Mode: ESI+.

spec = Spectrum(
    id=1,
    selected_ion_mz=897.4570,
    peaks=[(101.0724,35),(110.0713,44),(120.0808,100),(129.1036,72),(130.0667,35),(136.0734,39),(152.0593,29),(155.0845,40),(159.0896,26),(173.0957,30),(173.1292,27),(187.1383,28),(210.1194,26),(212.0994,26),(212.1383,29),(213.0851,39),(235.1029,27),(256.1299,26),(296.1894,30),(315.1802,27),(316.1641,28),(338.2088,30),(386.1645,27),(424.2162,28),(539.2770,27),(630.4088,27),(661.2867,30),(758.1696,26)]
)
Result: Not annotated. Observed at 17.8 min.

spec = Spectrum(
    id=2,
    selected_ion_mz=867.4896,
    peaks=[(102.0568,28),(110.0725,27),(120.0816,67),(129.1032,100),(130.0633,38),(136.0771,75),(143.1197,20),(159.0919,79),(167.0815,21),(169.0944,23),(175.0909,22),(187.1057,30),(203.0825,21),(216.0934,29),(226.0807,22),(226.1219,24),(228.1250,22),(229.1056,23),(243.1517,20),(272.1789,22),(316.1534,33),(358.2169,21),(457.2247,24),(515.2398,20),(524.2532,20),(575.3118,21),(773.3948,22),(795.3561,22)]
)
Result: No confident match or formula. Observed at 17.9 min.

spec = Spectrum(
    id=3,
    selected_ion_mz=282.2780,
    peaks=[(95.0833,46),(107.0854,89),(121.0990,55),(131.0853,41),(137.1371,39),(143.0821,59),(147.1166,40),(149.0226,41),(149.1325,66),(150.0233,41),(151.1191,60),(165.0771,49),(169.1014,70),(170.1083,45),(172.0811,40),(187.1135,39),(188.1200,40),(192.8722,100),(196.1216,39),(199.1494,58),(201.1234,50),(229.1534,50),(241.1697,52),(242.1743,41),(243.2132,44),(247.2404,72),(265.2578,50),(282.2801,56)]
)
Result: Best ion formula, uncertain: C18H36NO+. Some main peaks are unassigned, so the spectrum may be mixed. Observed at 18.7 min.

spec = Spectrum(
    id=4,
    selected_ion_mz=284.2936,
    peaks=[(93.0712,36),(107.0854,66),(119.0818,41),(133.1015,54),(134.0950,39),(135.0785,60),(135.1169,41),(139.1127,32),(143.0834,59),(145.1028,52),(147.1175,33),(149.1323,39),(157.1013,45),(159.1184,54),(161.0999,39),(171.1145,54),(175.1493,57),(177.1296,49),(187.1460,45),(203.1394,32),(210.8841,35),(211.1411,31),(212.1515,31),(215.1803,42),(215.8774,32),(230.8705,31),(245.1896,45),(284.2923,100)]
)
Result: Best ion formula, uncertain: C18H38NO+. Some main peaks are unassigned, so the spectrum may be mixed. Observed at 18.9 min.

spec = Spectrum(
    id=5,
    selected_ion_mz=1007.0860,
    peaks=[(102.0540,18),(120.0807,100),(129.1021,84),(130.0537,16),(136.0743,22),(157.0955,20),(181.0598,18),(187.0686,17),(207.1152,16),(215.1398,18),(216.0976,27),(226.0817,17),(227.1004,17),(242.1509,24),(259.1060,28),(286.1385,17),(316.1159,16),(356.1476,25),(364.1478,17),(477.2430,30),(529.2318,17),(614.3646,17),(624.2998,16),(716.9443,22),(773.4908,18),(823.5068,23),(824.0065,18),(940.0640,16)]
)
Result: Low-mass fragments fit 102.0540 C4H8NO2+. Observed at 17.7 min.

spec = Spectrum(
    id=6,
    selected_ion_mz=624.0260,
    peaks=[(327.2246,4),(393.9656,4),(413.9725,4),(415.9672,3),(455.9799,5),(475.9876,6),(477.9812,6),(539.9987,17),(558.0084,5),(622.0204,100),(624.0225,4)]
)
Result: Reads as inorganic or metal-containing ion. This scan alone may not settle the call. Observed at 18.6 min.

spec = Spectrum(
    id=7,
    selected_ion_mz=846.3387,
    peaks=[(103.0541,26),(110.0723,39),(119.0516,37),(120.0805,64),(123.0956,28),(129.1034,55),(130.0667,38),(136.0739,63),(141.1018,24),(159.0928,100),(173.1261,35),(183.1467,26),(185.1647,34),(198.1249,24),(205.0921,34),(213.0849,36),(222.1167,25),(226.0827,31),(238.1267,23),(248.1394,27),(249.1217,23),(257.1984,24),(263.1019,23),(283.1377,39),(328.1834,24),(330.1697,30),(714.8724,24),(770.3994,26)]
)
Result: Low-mass fragments fit 103.0541 C8H7+. Observed at 17.8 min.

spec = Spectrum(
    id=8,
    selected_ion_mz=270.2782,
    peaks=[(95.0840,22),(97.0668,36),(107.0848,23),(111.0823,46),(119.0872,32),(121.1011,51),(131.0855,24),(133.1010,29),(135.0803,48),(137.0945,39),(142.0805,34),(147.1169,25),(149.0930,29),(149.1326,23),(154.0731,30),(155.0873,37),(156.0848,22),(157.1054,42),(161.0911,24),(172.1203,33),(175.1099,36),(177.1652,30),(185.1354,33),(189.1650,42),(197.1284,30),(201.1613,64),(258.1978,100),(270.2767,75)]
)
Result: No annotation. Observed at 18.8 min.

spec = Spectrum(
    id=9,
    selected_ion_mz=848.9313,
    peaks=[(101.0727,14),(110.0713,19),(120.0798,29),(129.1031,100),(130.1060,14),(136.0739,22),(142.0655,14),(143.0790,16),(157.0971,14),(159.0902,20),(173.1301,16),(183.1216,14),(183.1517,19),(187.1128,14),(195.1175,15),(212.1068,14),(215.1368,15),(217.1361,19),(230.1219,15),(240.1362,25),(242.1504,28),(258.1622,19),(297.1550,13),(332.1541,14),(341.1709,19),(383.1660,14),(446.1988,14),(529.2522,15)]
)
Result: Low-mass fragments fit 142.0655 C10H8N+. Observed at 17.7 min.

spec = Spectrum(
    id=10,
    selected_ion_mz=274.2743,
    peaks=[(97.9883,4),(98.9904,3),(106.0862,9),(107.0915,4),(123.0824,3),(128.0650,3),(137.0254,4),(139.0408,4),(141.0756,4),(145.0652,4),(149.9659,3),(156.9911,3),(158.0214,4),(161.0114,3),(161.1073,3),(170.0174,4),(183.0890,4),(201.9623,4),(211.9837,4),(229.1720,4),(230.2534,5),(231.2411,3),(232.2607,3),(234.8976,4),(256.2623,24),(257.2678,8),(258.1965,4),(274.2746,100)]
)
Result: Best ion formula, uncertain: C16H36NO2+. Observed at 18.0 min.

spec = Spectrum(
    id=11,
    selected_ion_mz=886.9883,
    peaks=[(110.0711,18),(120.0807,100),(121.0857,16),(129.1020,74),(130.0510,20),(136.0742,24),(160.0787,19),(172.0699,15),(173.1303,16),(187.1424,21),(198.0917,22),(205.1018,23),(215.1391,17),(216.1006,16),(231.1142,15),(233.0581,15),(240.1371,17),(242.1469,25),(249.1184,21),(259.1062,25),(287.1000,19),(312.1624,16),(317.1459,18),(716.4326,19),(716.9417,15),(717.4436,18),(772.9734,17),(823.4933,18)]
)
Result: Low-mass fragments fit 172.0699 C6H10N3O3+. Observed at 17.7 min.

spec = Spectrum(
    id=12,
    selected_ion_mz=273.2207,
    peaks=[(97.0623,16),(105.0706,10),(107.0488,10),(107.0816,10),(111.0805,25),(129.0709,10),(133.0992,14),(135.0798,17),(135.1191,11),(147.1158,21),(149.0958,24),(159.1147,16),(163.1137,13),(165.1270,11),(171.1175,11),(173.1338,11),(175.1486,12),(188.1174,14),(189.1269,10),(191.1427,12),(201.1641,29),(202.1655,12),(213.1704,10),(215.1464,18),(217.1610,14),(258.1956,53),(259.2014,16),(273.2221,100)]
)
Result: Composition C19H29O+; not identified further. Observed at 18.8 min.

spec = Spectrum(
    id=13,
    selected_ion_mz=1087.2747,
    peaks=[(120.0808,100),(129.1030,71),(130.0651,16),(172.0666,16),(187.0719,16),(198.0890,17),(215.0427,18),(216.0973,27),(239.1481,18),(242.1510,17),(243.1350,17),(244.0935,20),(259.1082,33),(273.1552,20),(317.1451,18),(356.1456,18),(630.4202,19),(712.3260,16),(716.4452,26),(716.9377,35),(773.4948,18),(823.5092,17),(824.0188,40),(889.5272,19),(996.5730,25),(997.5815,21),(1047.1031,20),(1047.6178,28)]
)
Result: Low-mass fragments fit 130.0651 C9H8N+. Often a marker: 130.0651 (indole methylene); isomers are possible. Observed at 17.7 min.

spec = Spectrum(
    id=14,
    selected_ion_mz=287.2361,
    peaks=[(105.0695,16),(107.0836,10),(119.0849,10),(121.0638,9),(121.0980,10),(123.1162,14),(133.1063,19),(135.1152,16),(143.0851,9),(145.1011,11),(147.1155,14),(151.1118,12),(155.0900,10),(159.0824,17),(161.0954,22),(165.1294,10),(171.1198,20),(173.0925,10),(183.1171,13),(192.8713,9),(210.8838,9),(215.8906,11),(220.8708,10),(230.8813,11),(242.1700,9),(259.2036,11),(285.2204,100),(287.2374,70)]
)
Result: Best ion formula, uncertain: C20H31O+. Observed at 18.7 min.

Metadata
MS platform: maXis
Method: aqueous extract, maXis
Run type: blank
Title: Human dataset
Repository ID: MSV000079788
